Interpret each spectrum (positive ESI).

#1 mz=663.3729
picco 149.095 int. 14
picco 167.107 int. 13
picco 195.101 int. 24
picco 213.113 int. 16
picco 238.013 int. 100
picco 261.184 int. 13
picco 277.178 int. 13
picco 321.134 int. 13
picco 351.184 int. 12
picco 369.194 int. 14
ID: Ion formula C36H55O11+; adduct and structure open. This ion alone may not settle the call. It comes off at 18.7 min.

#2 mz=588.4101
picco 59.049 int. 19 <C3H7O+>
picco 117.091 int. 20 <C6H13O2+>
picco 149.059 int. 12 <C9H9O2+>
picco 159.116 int. 7 <C12H15+>
picco 163.075 int. 6 <C10H11O2+>
picco 175.132 int. 4
picco 177.127 int. 3
picco 205.122 int. 100 <C13H17O2+>
picco 223.133 int. 5 <C13H19O3+>
ID: Ion C31H58NO9+, likely [M+NH4]+ of C31H54O9; structure open. It comes off at 19.1 min.

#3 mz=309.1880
picco 179.052 int. 37 <C10H11OS+ (C8H18O lost)>
picco 195.084 int. 2
picco 197.063 int. 4
picco 253.125 int. 100 <C14H21O2S+ (C4H8 lost)>
ID: Tentative composition C18H29O2S+. It comes off at 19.1 min.

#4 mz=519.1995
picco 106.065 int. 81 <C7H8N+>
picco 107.068 int. 4
picco 108.081 int. 31 <C7H10N+>
picco 132.044 int. 100
picco 133.048 int. 5
picco 162.053 int. 7 <C7H7F3N+>
picco 225.102 int. 25
picco 239.118 int. 7
picco 293.090 int. 21 <C15H12F3N2O+>
picco 358.155 int. 13 <C22H20N3O2+ (C7H6F3N lost)>
ID: Ion C29H26F3N4O2+, likely [M+H]+ of C29H25F3N4O2; structure open. It comes off at 19.0 min.

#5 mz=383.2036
picco 207.062 int. 4
picco 211.058 int. 3
picco 225.073 int. 4 <C9H14NaO5+ (C9H18O2 lost)>
picco 253.067 int. 4
picco 267.120 int. 11 <C12H20NaO5+ (C6H12O2 lost)>
picco 271.078 int. 18 <C10H16NaO7+ (C8H16 lost)>
picco 281.135 int. 17 <C13H22NaO5+ (C5H10O2 lost)>
picco 327.141 int. 100 <C14H24NaO7+ (C4H8 lost)>
picco 383.204 int. 95 <C18H32NaO7+ precursor>
ID: Likely Tributyl citrate, CCCCOC(=O)CC(O)(CC(=O)OCCCC)C(=O)OCCCC (C18H32O7, [M+Na]+). It comes off at 19.1 min.
Chance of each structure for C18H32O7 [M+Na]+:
  Tributyl citrate, CCCCOC(=O)CC(O)(CC(=O)OCCCC)C(=O)OCCCC, p=0.88
  tris(2-methylpropyl) 2-hydroxypropane-1,2,3-tricarboxylate, CC(C)COC(=O)CC(O)(CC(=O)OCC(C)C)C(=O)OCC(C)C, p=0.06
  not listed, p=0.06

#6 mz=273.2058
picco 95.085 int. 34 <C7H11+ (C8H18O4 lost)>
picco 107.085 int. 24 <C8H11+ (C7H18O4 lost)>
picco 109.101 int. 24 <C8H13+ (C7H16O4 lost)>
picco 121.101 int. 33 <C9H13+ (C6H16O4 lost)>
picco 147.117 int. 23 <C11H15+ (C4H14O4 lost)>
picco 149.133 int. 35 <C11H17+ (C4H12O4 lost)>
picco 163.148 int. 77 <C12H19+ (C3H10O4 lost)>
picco 177.164 int. 24 <C13H21+ (C2H8O4 lost)>
picco 255.174 int. 100
picco 255.211 int. 31
ID: Ion C15H29O4+, likely [M+H]+ of C15H28O4; structure open. It comes off at 19.0 min.

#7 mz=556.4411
picco 71.085 int. 3
picco 85.101 int. 2
picco 87.044 int. 5 <C4H7O2+>
picco 89.059 int. 100 <C4H9O2+>
picco 90.063 int. 4
picco 107.070 int. 7 <C4H11O3+>
picco 133.086 int. 75 <C6H13O3+>
picco 134.089 int. 5
picco 177.112 int. 12 <C8H17O4+>
ID: [M+NH4]+ of C28H58O9; probably Octaethylene glycol monododecyl ether, CCCCCCCCCCCCOCCOCCOCCOCCOCCOCCOCCOCCO or a near isomer. It comes off at 19.1 min.
Chance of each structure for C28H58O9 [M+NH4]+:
  Octaethylene glycol monododecyl ether, CCCCCCCCCCCCOCCOCCOCCOCCOCCOCCOCCOCCO, p=0.71
  not listed, p=0.29

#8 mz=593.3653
picco 389.251 int. 100 <C18H38NaO7+>
picco 390.254 int. 17
picco 593.366 int. 61 <C31H54NaO9+ precursor>
ID: Ion C31H54NaO9+, likely [M+Na]+ of C31H54O9; structure open. This ion alone may not settle the call. It comes off at 19.0 min.

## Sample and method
Source given for the study: environmental samples
Instrument: Q Exactive
Preparation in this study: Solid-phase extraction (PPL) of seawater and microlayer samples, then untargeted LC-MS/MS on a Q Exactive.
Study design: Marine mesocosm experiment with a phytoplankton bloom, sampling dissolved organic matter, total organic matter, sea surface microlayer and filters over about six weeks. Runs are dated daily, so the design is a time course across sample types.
Material: filter
Setting: seaspray mesocosm
Extract: solid-phase extraction (PPL)
Dataset: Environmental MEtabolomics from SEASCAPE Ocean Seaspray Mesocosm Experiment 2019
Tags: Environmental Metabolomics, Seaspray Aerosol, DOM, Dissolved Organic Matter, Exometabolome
